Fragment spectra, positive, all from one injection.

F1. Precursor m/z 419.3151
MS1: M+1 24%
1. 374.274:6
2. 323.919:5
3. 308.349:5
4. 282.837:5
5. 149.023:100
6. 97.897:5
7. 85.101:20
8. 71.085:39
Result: Ion C26H43O4+, likely [M+H]+ of C26H42O4; structure open. RT 188 s. Energy setting: 35.
Assigned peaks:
  149.023 = C8H5O3+
  85.101 = C6H13+
  71.085 = C5H11+
Chance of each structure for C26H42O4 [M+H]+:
  0.30 Diisononyl phthalate, CC(C)CCCCCCOC(=O)c1ccccc1C(=O)OCCCCCCC(C)C
  0.05 Bis(3,5,5-trimethylhexyl) phthalate, CC(CCOC(=O)c1ccccc1C(=O)OCCC(C)CC(C)(C)C)CC(C)(C)C
  0.03 bis(2,4-dimethylheptyl) benzene-1,2-dicarboxylate, CCCC(C)CC(C)COC(=O)c1ccccc1C(=O)OCC(C)CC(C)CCC
  0.62 something else

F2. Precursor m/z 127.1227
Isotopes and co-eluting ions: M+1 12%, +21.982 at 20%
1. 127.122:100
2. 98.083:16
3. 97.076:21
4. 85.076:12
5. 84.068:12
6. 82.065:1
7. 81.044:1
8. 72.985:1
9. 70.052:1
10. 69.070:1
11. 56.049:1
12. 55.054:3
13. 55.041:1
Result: [M+H]+ of C7H14N2; best candidate, uncertain: 2-butyl-4,5-dihydro-1H-imidazole, CCCCC1=NCCN1. RT 189 s. Energy setting: 35.
Assigned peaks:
  127.122 = precursor
  97.076 = C5H9N2+ (loss of C2H6)
  85.076 = C4H9N2+ (loss of C3H6)
  69.070 = C5H9+ (loss of C2H6N2)
  55.054 = C4H7+ (loss of C3H8N2)
Chance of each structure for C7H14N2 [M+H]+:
  0.51 2-butyl-4,5-dihydro-1H-imidazole, CCCCC1=NCCN1
  0.05 4-butyl-2,3-dihydro-1H-imidazole, CCCCC1=CNCN1
  0.44 something else

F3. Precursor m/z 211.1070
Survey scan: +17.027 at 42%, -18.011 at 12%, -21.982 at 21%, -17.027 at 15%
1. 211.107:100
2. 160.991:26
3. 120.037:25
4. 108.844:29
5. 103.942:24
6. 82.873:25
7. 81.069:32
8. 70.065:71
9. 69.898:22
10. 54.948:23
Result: Ion formula probably C10H15N2O3+. RT 193 s. Energy setting: 35.

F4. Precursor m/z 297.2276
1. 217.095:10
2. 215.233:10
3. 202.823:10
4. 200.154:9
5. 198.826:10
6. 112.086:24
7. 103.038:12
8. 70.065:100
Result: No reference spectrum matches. Candidate ion formulas, none certain: C15H29N4O2+ (score 0.12, explains 44%). RT 194 s. Energy setting: 35.

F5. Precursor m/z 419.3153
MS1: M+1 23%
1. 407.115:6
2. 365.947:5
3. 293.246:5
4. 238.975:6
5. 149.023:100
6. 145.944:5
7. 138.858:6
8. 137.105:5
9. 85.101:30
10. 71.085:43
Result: Ion C26H43O4+, likely [M+H]+ of C26H42O4; structure open. RT 195 s. Energy setting: 35.
Assigned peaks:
  293.246 = C19H33O2+
  149.023 = C8H5O3+
  85.101 = C6H13+
  71.085 = C5H11+
Chance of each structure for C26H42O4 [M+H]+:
  0.30 Diisononyl phthalate, CC(C)CCCCCCOC(=O)c1ccccc1C(=O)OCCCCCCC(C)C
  0.05 Bis(3,5,5-trimethylhexyl) phthalate, CC(CCOC(=O)c1ccccc1C(=O)OCCC(C)CC(C)(C)C)CC(C)(C)C
  0.03 bis(2,4-dimethylheptyl) benzene-1,2-dicarboxylate, CCCC(C)CC(C)COC(=O)c1ccccc1C(=O)OCC(C)CC(C)CCC
  0.62 something else

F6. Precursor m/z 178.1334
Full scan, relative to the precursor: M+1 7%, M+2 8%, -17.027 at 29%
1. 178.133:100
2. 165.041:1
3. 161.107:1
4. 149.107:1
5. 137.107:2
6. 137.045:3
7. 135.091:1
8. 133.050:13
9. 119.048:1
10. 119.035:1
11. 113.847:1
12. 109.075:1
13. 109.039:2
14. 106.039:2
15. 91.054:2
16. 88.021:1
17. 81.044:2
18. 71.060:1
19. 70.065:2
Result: Ion formula probably C10H16N3+. This scan alone may not settle the call. RT 196 s. Energy setting: 35.

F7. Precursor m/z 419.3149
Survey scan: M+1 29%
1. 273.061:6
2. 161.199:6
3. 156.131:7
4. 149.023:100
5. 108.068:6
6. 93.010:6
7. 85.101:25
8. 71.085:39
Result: Ion C26H43O4+, likely [M+H]+ of C26H42O4; structure open. RT 199 s. Energy setting: 35.
Assigned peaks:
  149.023 = C8H5O3+
  85.101 = C6H13+
  71.085 = C5H11+
Chance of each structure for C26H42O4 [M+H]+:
  0.30 Diisononyl phthalate, CC(C)CCCCCCOC(=O)c1ccccc1C(=O)OCCCCCCC(C)C
  0.05 Bis(3,5,5-trimethylhexyl) phthalate, CC(CCOC(=O)c1ccccc1C(=O)OCCC(C)CC(C)(C)C)CC(C)(C)C
  0.03 bis(2,4-dimethylheptyl) benzene-1,2-dicarboxylate, CCCC(C)CC(C)COC(=O)c1ccccc1C(=O)OCC(C)CC(C)CCC
  0.62 something else

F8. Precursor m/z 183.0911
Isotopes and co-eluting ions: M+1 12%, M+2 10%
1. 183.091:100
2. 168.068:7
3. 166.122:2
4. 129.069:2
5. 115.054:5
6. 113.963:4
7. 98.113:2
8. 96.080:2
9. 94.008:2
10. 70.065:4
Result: Ion C12H11N2+, likely [M+H]+ of C12H10N2; structure open. RT 200 s. Energy setting: 35.

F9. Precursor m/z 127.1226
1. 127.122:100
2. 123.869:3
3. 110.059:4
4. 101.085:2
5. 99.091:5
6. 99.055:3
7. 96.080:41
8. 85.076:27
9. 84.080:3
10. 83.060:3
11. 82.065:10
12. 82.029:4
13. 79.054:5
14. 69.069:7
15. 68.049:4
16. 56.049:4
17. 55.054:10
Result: Ion C7H15N2+, likely [M+H]+ of C7H14N2; structure open. The spectrum may be mixed. RT 200 s. Energy setting: 35.
Assigned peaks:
  127.122 = precursor
  99.091 = C5H11N2+ (loss of C2H4)
  96.080 = C6H10N+ (loss of CH5N)
  85.076 = C4H9N2+ (loss of C3H6)
  84.080 = C5H10N+ (loss of C2H5N)
  83.060 = C4H7N2+ (loss of C3H8)
  82.065 = C5H8N+ (loss of C2H7N)
  69.069 = C5H9+ (loss of C2H6N2)
  68.049 = C4H6N+ (loss of C3H9N)
  56.049 = C3H6N+ (loss of C4H9N)
  55.054 = C4H7+ (loss of C3H8N2)

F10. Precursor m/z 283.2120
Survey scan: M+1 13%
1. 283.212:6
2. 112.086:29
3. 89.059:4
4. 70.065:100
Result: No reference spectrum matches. Candidate ion formulas, none certain: C14H27N4O2+ (score 0.81, explains 89%). Assuming C14H27N4O2+: assigned ions: 112.086 C5H10N3+, 70.065 C4H8N+. RT 201 s. Energy setting: 35.

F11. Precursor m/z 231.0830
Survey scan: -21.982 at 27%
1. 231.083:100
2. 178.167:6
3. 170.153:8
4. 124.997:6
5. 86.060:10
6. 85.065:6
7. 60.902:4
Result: The ion is C8H16NaO6+. This ion alone may not settle the call. RT 202 s. Energy setting: 35.

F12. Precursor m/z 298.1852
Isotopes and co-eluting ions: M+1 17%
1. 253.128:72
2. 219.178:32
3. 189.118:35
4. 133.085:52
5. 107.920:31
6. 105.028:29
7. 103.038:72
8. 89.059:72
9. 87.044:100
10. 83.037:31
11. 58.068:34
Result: The ion is C12H28NO7+. This scan alone may not settle the call. RT 203 s. Energy setting: 35.
Assigned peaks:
  253.128 = C10H21O7+ (loss of C2H7N)
  133.085 = C6H13O3+
  103.038 = C4H7O3+
  89.059 = C4H9O2+
  87.044 = C4H7O2+

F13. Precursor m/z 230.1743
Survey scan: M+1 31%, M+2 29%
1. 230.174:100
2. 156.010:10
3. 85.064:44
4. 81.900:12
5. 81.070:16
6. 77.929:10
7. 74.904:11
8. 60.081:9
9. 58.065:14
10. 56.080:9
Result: Ion formula probably C12H24NO3+. RT 204 s. Energy setting: 35.
Assigned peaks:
  230.174 = precursor
  85.064 = C5H9O+
  81.070 = C6H9+
  60.081 = C3H10N+
  58.065 = C3H8N+

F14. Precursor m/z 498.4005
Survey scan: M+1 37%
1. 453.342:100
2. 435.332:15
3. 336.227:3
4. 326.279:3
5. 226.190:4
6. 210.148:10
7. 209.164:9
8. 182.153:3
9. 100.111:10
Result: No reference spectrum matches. No confident formula. Neutral losses: C2H7N to 453.342. RT 206 s. Energy setting: 35.

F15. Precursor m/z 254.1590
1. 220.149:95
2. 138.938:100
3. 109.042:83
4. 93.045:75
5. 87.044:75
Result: Ion formula probably C10H24NO6+. This scan alone may not settle the call. Much of the strong signal is not assigned to this ion. RT 206 s. Energy setting: 35.

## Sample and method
Species: Homo sapiens
Mass spectrometer: Obitrap ID-X Tribrid
Study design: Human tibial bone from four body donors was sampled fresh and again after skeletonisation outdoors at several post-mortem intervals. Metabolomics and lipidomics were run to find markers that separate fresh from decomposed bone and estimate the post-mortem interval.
Clinical group: deceased body donor
Time: 219 days post-mortem
Material: tibial bone
Method: HILIC, positive ESI, metabolomics
Decomposition stage: Skeletonised
Study: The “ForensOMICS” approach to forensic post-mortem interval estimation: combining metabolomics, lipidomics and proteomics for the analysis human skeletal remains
